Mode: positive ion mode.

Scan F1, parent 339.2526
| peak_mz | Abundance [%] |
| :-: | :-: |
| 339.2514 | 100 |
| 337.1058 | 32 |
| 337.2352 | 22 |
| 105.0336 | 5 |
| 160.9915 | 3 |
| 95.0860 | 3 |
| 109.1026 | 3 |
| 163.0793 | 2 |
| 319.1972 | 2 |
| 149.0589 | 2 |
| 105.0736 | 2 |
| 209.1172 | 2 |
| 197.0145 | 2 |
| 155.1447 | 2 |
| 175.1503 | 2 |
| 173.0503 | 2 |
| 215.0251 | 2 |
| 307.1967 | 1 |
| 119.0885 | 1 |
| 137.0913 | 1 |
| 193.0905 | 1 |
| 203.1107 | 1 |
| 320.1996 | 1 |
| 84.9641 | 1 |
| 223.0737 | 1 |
Ion formula C18H36NaO4+; adduct and structure open. Another ion of the same compound would help confirm this. tR 6.2 min.

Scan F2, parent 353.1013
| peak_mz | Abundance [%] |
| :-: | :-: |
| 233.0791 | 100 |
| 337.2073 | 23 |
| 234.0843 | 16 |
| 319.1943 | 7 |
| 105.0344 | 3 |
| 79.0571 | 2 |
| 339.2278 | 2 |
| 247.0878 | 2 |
Likely formula C18H18O6 ([M+Na]+, ion C18H18NaO6+). Confidence 0.74. tR 6.2 min.
Ranked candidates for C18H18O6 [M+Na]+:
- 7% 4-(2-hydroxybenzoyl)oxybutyl 2-hydroxybenzoate, O=C(OCCCCOC(=O)c1ccccc1O)c1ccccc1O (in silico)
- 5% 3-(2-hydroxybenzoyl)oxybutyl 2-hydroxybenzoate, CC(CCOC(=O)c1ccccc1O)OC(=O)c1ccccc1O
- 88% none of these

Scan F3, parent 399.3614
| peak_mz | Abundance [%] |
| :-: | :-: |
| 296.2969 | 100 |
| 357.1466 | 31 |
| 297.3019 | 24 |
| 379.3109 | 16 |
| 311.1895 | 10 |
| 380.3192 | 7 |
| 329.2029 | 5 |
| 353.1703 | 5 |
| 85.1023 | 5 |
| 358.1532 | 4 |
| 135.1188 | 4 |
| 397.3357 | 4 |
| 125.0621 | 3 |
[M+H]+ of C23H46N2O3; probably pendecamaine, CCCCCCCCCCCCCCCC(=O)NCCC[N+](C)(C)CC(=O)[O-] or a near isomer. Confidence 0.77. tR 6.4 min.
Ranked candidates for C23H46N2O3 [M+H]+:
- 77% pendecamaine, CCCCCCCCCCCCCCCC(=O)NCCC[N+](C)(C)CC(=O)[O-]
- 23% none of these
Fragment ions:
- m/z 85.1023 C6H13+
- m/z 296.2969 C19H38NO+ (C4H9NO2 lost)

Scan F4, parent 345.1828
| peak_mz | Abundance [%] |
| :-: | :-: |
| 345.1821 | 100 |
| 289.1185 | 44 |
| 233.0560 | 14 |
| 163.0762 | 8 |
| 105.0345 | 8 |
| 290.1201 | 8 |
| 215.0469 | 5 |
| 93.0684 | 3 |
Likely formula C15H31O5P ([M+Na]+, ion C15H31NaO5P+). Likely class: Organic phosphonic acids and derivatives. Confidence 0.78. tR 6.4 min.
Ranked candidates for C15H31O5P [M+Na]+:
- 46% butyl 3-dibutoxyphosphorylpropanoate, CCCCOC(=O)CCP(=O)(OCCCC)OCCCC
- 7% butyl 2-dibutoxyphosphorylpropanoate, CCCCOC(=O)C(C)P(=O)(OCCCC)OCCCC
- 47% none of these
Fragment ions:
- m/z 105.0345 C7H5O+
- m/z 163.0762 C10H11O2+ (C5H20NaO3P lost)
- m/z 215.0469 C7H13NaO4P+ (C8H18O lost)
- m/z 233.0560 C7H15NaO5P+ (C8H16 lost)
- m/z 289.1185 C11H23NaO5P+ (C4H8 lost)
- m/z 345.1821 precursor

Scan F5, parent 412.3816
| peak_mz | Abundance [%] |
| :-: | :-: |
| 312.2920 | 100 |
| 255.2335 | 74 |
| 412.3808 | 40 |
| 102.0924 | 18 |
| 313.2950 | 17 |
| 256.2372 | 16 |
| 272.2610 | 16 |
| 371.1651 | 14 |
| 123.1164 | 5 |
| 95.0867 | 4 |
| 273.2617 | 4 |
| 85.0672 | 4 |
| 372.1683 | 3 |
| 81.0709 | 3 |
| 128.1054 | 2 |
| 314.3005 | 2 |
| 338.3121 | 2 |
Likely formula C25H49NO3 ([M+H]+, ion C25H50NO3+). A better scan would help confirm this. Confidence 0.72. tR 6.6 min.
Ranked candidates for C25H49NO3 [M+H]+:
- 16% CCCCCCCCCCCCCC(=O)OCCN1C(C)(C)CC(O)CC1(C)C (in silico)
- 84% none of these
Fragment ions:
- m/z 95.0867 C7H11+
- m/z 102.0924 C5H12NO+
- m/z 123.1164 C9H15+
- m/z 255.2335 C16H31O2+ (C9H19NO lost)
- m/z 272.2610 C16H34NO2+ (C9H16O lost)
- m/z 312.2920 C19H38NO2+ (C6H12O lost)
- m/z 412.3808 precursor

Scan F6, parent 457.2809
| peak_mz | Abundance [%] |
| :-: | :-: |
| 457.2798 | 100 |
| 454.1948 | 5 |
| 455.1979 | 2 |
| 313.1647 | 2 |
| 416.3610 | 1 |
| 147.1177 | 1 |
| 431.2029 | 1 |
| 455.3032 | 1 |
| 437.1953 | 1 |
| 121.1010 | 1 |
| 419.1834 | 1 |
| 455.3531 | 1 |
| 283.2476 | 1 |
Ion formula probably C22H42NaO8+. A better scan would help confirm this. tR 6.6 min.

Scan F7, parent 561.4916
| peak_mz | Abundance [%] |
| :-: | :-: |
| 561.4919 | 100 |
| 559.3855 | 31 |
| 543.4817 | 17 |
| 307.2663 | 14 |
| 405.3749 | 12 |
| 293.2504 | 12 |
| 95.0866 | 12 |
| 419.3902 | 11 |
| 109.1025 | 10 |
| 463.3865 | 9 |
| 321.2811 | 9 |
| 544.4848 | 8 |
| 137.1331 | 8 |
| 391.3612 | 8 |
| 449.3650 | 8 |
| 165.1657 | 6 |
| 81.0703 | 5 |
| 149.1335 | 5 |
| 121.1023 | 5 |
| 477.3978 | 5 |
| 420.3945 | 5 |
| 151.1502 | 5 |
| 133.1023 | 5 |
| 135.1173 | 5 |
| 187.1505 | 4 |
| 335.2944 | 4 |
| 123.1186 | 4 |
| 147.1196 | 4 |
Ion formula C36H65O4+; adduct and structure open. Likely class: Fatty Acyls. Confidence 1.00. tR 6.7 min.
Fragment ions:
- m/z 81.0703 C6H9+
- m/z 95.0866 C7H11+
- m/z 109.1025 C8H13+
- m/z 121.1023 C9H13+
- m/z 123.1186 C9H15+
- m/z 133.1023 C10H13+
- m/z 135.1173 C10H15+
- m/z 137.1331 C10H17+
- m/z 149.1335 C11H17+
- m/z 151.1502 C11H19+
- m/z 165.1657 C12H21+
- m/z 187.1505 C14H19+
- m/z 293.2504 C19H33O2+
- m/z 307.2663 C20H35O2+
- m/z 321.2811 C21H37O2+
- m/z 335.2944 C22H39O2+
- m/z 391.3612 C26H47O2+ (C10H18O2 lost)
- m/z 405.3749 C27H49O2+ (C9H16O2 lost)
- m/z 419.3902 C28H51O2+ (C8H14O2 lost)
- m/z 449.3650 C28H49O4+ (C8H16 lost)
- m/z 477.3978 C30H53O4+ (C6H12 lost)
- m/z 543.4817 C36H63O3+ (H2O lost)
- m/z 561.4919 precursor

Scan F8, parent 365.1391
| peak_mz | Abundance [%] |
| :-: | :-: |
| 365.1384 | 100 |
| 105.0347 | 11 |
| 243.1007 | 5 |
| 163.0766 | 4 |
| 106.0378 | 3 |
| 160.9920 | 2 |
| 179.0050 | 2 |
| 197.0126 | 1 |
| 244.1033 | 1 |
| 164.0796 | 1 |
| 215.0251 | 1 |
Tentatively Di(propylene glycol) dibenzoate, CC(COCC(C)OC(=O)c1ccccc1)OC(=O)c1ccccc1 (C20H22O5, [M+Na]+). Likely class: Benzene and substituted derivatives. Confidence 0.55. tR 6.7 min.
Ranked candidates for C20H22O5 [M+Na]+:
- 55% Di(propylene glycol) dibenzoate, CC(COCC(C)OC(=O)c1ccccc1)OC(=O)c1ccccc1
- 16% 2-(2-benzoyloxypropoxy)propyl benzoate, CC(COC(=O)c1ccccc1)OCC(C)OC(=O)c1ccccc1
- 7% 2-(1-benzoyloxypropan-2-yloxy)propyl benzoate, CC(COC(=O)c1ccccc1)OC(C)COC(=O)c1ccccc1
- 22% none of these
Fragment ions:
- m/z 105.0347 C7H5O+
- m/z 163.0766 C10H11O2+
- m/z 365.1384 precursor

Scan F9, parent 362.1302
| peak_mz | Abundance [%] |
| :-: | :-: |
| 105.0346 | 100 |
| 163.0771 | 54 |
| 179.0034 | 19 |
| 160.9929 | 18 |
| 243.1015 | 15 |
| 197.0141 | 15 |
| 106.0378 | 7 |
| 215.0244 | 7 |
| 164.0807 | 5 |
No formula scored well. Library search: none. tR 6.7 min.

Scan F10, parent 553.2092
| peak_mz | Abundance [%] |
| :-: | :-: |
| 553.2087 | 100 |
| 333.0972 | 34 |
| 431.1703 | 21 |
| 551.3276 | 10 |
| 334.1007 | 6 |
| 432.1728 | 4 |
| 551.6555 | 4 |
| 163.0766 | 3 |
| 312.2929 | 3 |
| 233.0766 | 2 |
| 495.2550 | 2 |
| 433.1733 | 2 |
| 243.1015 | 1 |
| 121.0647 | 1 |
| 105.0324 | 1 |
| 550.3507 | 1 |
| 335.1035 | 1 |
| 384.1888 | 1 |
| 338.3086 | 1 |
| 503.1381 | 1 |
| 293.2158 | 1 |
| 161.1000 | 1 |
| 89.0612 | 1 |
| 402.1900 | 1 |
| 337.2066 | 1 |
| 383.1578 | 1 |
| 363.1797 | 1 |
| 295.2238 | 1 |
Ion formula probably C28H34NaO10+. A better scan would help confirm this. Confidence 0.71. tR 6.8 min.
Ranked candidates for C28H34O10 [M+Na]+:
- 34% bis[2-(2-benzoyloxyethoxy)ethyl] hexanedioate, O=C(CCCCC(=O)OCCOCCOC(=O)c1ccccc1)OCCOCCOC(=O)c1ccccc1
- 66% none of these
Fragment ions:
- m/z 163.0766 C10H11O2+
- m/z 233.0766 C11H14NaO4+
- m/z 553.2087 precursor

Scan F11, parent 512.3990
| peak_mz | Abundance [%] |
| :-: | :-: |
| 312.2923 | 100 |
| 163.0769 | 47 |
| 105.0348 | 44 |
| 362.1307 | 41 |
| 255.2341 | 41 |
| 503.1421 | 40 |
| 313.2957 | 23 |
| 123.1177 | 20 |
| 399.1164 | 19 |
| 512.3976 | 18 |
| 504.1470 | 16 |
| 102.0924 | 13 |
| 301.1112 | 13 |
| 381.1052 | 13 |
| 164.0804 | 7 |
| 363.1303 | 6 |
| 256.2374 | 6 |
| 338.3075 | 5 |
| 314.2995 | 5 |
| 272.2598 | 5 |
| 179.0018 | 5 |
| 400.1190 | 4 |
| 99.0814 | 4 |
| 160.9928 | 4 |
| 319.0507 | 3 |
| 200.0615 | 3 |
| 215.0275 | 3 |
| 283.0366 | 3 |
Ion formula probably C29H54NO6+. A better scan would help confirm this. Confidence 0.62. tR 6.8 min.
Fragment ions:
- m/z 102.0924 C5H12NO+
- m/z 105.0348 C7H5O+
- m/z 123.1177 C9H15+
- m/z 163.0769 C10H11O2+
- m/z 255.2341 C16H31O2+
- m/z 272.2598 C16H34NO2+
- m/z 312.2923 C19H38NO2+
- m/z 338.3075 C21H40NO2+ (C8H14O4 lost)
- m/z 512.3976 precursor

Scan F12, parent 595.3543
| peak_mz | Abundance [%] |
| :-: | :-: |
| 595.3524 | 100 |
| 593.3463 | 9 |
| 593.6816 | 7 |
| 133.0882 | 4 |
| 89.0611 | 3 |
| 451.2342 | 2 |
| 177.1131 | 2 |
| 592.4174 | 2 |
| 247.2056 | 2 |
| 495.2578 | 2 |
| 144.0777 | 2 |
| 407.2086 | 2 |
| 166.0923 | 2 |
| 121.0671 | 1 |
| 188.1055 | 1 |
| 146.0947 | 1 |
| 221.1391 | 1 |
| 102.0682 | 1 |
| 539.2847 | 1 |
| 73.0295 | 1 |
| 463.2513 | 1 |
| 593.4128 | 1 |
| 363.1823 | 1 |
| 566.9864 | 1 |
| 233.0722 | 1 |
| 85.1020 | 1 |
Low-mass fragments fit 89.0611 C4H9O2+, 85.1020 C6H13+, 73.0295 C3H5O2+. Commonly read as 89.0611 (polyethylene glycol unit), though other structures fit. No formula scored well. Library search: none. tR 6.8 min.

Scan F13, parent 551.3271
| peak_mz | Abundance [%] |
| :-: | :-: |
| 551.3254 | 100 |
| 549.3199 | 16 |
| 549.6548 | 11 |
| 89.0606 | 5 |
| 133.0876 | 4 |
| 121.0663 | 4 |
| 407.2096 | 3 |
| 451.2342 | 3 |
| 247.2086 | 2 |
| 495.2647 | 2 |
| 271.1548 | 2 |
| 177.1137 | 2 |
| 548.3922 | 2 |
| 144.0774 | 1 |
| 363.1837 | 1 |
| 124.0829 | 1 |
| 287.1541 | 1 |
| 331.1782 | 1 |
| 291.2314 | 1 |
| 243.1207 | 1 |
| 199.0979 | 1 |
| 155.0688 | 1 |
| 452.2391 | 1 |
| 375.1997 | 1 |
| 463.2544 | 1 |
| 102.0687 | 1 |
Losses from the precursor: C4H8 to 495.2647. Low-mass fragments fit 89.0606 C4H9O2+. Commonly read as 89.0606 (polyethylene glycol unit), though other structures fit. No formula scored well. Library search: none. tR 6.8 min.

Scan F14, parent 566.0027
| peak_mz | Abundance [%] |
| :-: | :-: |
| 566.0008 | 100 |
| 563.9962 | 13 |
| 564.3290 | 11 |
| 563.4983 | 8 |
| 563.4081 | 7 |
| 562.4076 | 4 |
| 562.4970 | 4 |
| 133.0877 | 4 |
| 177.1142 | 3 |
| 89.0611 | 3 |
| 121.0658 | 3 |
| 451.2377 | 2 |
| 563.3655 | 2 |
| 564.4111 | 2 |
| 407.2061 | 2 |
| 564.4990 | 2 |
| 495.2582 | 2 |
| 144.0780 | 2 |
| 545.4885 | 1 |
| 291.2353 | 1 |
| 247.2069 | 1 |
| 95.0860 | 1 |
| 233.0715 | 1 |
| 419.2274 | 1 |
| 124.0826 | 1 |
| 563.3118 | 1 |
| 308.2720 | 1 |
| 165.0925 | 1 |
Low-mass fragments fit 89.0611 C4H9O2+. Commonly read as 89.0611 (polyethylene glycol unit), though other structures fit. No formula scored well. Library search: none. tR 6.8 min.

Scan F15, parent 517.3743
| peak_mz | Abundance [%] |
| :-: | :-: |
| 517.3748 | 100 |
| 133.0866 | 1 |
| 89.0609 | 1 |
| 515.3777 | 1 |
[M+Na]+ of C26H54O8; a weak lead is Dodecylheptaglycol, CCCCCCCCCCCCOCCOCCOCCOCCOCCOCCOCCO or something close to it. A better scan would help confirm this. Confidence 0.60. tR 7.1 min.
Ranked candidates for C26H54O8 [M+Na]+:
- 60% Dodecylheptaglycol, CCCCCCCCCCCCOCCOCCOCCOCCOCCOCCOCCO
- 40% none of these
Fragment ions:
- m/z 89.0609 C4H9O2+
- m/z 133.0866 C6H13O3+
- m/z 517.3748 precursor

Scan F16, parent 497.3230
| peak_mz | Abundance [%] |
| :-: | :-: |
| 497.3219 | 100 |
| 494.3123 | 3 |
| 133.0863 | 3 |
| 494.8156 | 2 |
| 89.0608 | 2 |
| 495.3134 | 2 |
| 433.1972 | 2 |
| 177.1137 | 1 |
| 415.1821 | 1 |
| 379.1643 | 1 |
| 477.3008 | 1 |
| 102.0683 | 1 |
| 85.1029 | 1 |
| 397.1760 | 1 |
Low-mass fragments fit 89.0608 C4H9O2+, 85.1029 C6H13+. Commonly read as 89.0608 (polyethylene glycol unit), though other structures fit. No formula scored well. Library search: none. tR 7.1 min.

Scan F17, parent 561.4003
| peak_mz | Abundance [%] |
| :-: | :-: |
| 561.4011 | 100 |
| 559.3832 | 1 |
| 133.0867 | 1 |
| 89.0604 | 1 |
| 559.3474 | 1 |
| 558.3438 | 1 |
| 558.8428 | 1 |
Ion formula probably C28H58NaO9+. A better scan would help confirm this. tR 7.1 min.

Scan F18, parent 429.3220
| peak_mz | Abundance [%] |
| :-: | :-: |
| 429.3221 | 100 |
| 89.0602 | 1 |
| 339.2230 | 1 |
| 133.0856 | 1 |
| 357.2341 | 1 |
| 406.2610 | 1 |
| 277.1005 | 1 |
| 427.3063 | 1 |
[M+Na]+ of C22H46O6; a weak lead is Laureth-5, CCCCCCCCCCCCOCCOCCOCCOCCOCCO or something close to it. tR 7.1 min.

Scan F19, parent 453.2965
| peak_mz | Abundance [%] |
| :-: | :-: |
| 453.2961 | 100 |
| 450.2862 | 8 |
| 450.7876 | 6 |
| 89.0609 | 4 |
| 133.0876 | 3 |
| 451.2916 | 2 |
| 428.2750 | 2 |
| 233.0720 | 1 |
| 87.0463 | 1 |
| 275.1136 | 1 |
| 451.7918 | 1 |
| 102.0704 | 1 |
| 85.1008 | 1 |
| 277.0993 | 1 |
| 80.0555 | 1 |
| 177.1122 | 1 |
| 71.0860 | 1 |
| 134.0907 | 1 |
Low-mass fragments fit 89.0609 C4H9O2+, 85.1008 C6H13+, 71.0860 C5H11+. Commonly read as 89.0609 (polyethylene glycol unit), though other structures fit. No formula scored well. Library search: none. tR 7.1 min.

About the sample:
Source: Homo sapiens
Mass spectrometer: maXis
Clinical group: pregnant
Treatment: before probiotic supplement
Material: rectal swab
Method: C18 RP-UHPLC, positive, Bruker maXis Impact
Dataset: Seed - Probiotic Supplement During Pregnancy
